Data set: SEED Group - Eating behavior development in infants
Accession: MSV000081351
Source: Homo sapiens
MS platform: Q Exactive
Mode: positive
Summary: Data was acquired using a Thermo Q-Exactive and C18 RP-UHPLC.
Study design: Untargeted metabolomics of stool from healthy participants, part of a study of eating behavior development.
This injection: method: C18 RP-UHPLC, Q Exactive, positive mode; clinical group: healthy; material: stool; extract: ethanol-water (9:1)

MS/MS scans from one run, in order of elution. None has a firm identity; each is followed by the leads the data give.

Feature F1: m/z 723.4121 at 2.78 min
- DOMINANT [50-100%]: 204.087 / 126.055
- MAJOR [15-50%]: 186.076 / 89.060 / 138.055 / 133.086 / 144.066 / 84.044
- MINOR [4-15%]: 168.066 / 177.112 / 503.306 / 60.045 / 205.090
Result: Tentative composition C30H63N2O17+. This ion alone may not settle the call.
Peak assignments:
  m/z 60.045 C2H6NO+
  m/z 84.044 C4H6NO+
  m/z 89.060 C4H9O2+
  m/z 126.055 C6H8NO2+
  m/z 138.055 C7H8NO2+
  m/z 144.066 C6H10NO3+
  m/z 168.066 C8H10NO3+
  m/z 177.112 C8H17O4+
  m/z 186.076 C8H12NO4+
  m/z 204.087 C8H14NO5+
  m/z 503.306 C22H47O12+

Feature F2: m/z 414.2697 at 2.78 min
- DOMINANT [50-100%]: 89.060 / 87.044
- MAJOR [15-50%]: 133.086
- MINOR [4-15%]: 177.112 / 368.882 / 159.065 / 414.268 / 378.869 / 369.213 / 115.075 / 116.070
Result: Tentative composition C18H40NO9+.
Peak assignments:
  m/z 87.044 C4H7O2+
  m/z 89.060 C4H9O2+
  m/z 115.075 C6H11O2+
  m/z 159.065 C7H11O4+
  m/z 177.112 C8H17O4+
  m/z 369.213 C16H33O9+ (loss of C2H7N)
  m/z 414.268 C18H40NO9+ precursor
Ranked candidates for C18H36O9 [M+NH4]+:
  C=COCCOCCOCCOCCOCCOCCOCCOCCO (0.34)
  none of these (0.66)

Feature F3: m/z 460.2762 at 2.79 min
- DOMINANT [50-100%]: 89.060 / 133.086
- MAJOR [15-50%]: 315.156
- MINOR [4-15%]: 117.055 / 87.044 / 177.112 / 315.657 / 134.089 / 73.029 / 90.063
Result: Likely formula C19H38O11 ([M+NH4]+, ion C19H42NO11+).
Peak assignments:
  m/z 73.029 C3H5O2+
  m/z 87.044 C4H7O2+
  m/z 89.060 C4H9O2+
  m/z 117.055 C5H9O3+
  m/z 177.112 C8H17O4+
Ranked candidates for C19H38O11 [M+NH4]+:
  O=C(O)CCOCCOCCOCCOCCOCCOCCOCCOCCO (0.48)
  COC(=O)COCCOCCOCCOCCOCCOCCOCCOCCO (0.13)
  none of these (0.39)

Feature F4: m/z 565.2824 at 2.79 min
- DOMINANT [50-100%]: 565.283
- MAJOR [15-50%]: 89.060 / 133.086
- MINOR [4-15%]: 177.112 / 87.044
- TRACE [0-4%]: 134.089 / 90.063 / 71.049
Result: Likely formula C24H46O13 ([M+Na]+, ion C24H46NaO13+). This ion alone may not settle the call.
Peak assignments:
  m/z 71.049 C4H7O+
  m/z 87.044 C4H7O2+
  m/z 89.060 C4H9O2+
  m/z 177.112 C8H17O4+
  m/z 565.283 C24H46NaO13+ precursor

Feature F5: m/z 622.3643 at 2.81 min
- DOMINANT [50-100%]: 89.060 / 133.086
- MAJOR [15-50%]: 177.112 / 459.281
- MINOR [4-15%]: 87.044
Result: Likely formula C26H52O15 ([M+NH4]+, ion C26H56NO15+). Class: Organooxygen compounds.
Peak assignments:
  m/z 87.044 C4H7O2+
  m/z 89.060 C4H9O2+
  m/z 177.112 C8H17O4+
  m/z 459.281 C20H43O11+
Ranked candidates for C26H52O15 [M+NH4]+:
  CC1OC(OCCOCCOCCOCCOCCOCCOCCOCCOCCOCCO)C(O)C(O)C1O (in silico) (0.10)
  OCCOCCOCCOCCOCCOCCOCCOCCOCCOCCOC1CC(O)C(O)C(CO)O1 (in silico) (0.03)
  none of these (0.87)

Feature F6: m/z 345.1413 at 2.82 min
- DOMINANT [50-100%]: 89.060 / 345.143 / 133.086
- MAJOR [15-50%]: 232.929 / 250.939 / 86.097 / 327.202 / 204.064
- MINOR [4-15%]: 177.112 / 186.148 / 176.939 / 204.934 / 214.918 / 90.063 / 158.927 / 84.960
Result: Tentative composition C16H22N2NaO5+. This ion alone may not settle the call.
Peak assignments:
  m/z 86.097 C5H12N+
  m/z 89.060 C4H9O2+
  m/z 177.112 C8H17O4+
  m/z 186.148 C10H20NO2+
  m/z 345.143 C16H22N2NaO5+ precursor

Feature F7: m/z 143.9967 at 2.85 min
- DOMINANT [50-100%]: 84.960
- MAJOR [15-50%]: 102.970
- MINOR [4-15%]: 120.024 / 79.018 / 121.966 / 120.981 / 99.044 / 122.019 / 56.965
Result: Reads as inorganic or metal-containing ion.

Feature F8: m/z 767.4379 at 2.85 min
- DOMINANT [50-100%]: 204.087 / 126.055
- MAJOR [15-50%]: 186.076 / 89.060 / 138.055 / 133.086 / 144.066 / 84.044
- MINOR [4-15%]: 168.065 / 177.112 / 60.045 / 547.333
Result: Tentative composition C32H67N2O18+. This ion alone may not settle the call.
Peak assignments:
  m/z 60.045 C2H6NO+
  m/z 84.044 C4H6NO+
  m/z 89.060 C4H9O2+
  m/z 126.055 C6H8NO2+
  m/z 138.055 C7H8NO2+
  m/z 144.066 C6H10NO3+
  m/z 168.065 C8H10NO3+
  m/z 177.112 C8H17O4+
  m/z 186.076 C8H12NO4+
  m/z 204.087 C8H14NO5+
  m/z 547.333 C24H51O13+

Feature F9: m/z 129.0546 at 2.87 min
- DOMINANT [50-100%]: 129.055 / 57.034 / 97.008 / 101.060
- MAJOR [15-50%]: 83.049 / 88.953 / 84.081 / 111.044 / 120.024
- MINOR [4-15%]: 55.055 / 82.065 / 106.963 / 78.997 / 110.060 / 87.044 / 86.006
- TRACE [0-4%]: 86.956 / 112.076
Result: Losses from the precursor: H2O to 111.044, CO to 101.060, CH2O2 to 83.049, C2H2O3 to 55.055. Small ions: 87.044 C4H7O2+, 57.034 C3H5O+, 55.055 C4H7+.

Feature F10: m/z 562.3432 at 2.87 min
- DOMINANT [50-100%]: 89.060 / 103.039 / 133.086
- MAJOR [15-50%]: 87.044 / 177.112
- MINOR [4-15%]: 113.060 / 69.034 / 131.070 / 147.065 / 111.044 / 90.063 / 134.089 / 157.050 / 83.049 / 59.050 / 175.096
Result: Likely formula C24H48O13 ([M+NH4]+, ion C24H52NO13+).
Peak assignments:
  m/z 59.050 C3H7O+
  m/z 69.034 C4H5O+
  m/z 83.049 C5H7O+
  m/z 87.044 C4H7O2+
  m/z 89.060 C4H9O2+
  m/z 103.039 C4H7O3+
  m/z 111.044 C6H7O2+
  m/z 113.060 C6H9O2+
  m/z 131.070 C6H11O3+
  m/z 147.065 C6H11O4+
  m/z 157.050 C7H9O4+
  m/z 175.096 C8H15O4+
  m/z 177.112 C8H17O4+
Ranked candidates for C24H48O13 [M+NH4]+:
  COC(=O)CCOCCOCCOCCOCCOCCOCCOCCOCCOCCOCCO (0.40)
  O=C(O)CCCOCCOCCOCCOCCOCCOCCOCCOCCOCCOCCO (in silico) (0.04)
  none of these (0.56)

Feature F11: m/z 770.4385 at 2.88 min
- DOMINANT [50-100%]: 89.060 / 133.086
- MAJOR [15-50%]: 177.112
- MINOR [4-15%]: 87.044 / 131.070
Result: Small ions: 89.060 C4H9O2+, 87.044 C4H7O2+. Possible markers: 89.060 (polyethylene glycol unit).

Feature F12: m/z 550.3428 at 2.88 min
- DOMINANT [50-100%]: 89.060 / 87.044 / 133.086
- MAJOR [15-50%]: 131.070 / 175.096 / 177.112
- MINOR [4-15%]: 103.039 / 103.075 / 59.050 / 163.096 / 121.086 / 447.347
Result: Likely formula C23H48O13 ([M+NH4]+, ion C23H52NO13+).
Peak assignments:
  m/z 59.050 C3H7O+
  m/z 87.044 C4H7O2+
  m/z 89.060 C4H9O2+
  m/z 103.039 C4H7O3+
  m/z 103.075 C5H11O2+
  m/z 121.086 C5H13O3+
  m/z 131.070 C6H11O3+
  m/z 163.096 C7H15O4+
  m/z 175.096 C8H15O4+
  m/z 177.112 C8H17O4+

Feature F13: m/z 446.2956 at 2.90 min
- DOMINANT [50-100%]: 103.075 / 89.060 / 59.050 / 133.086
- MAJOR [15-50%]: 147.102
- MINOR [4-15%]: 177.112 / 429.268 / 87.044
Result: [M+NH4]+ of C19H40O10, probably nonaethylene glycol monomethyl ether, COCCOCCOCCOCCOCCOCCOCCOCCOCCO. Class: Organooxygen compounds.
Peak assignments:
  m/z 59.050 C3H7O+
  m/z 87.044 C4H7O2+
  m/z 89.060 C4H9O2+
  m/z 103.075 C5H11O2+ (piece *CCOCCOC)
  m/z 147.102 C7H15O3+ (piece *CCOCCOCCOC)
  m/z 177.112 C8H17O4+
  m/z 429.268 C19H41O10+ (loss of NH3)
Ranked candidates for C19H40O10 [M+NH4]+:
  nonaethylene glycol monomethyl ether, COCCOCCOCCOCCOCCOCCOCCOCCOCCO (0.74)
  none of these (0.26)

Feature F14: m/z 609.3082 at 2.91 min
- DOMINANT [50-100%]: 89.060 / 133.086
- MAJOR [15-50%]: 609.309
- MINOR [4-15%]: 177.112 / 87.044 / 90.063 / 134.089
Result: Likely formula C26H50O14 ([M+Na]+, ion C26H50NaO14+). This ion alone may not settle the call.
Peak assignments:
  m/z 87.044 C4H7O2+
  m/z 89.060 C4H9O2+
  m/z 177.112 C8H17O4+
  m/z 609.309 C26H50NaO14+ precursor

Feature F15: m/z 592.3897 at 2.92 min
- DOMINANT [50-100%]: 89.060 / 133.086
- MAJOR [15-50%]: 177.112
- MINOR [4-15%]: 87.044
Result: Likely formula C26H54O13 ([M+NH4]+, ion C26H58NO13+). Class: Organooxygen compounds.
Peak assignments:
  m/z 87.044 C4H7O2+
  m/z 89.060 C4H9O2+
  m/z 177.112 C8H17O4+
Ranked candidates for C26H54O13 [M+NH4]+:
  CCOCCOCCOCCOCCOCCOCCOCCOCCOCCOCCOCCOCCO (0.43)
  OCCOCCOCCOCCOCCOCCCCOCCOCCOCCOCCOCCOCCO (0.05)
  none of these (0.52)
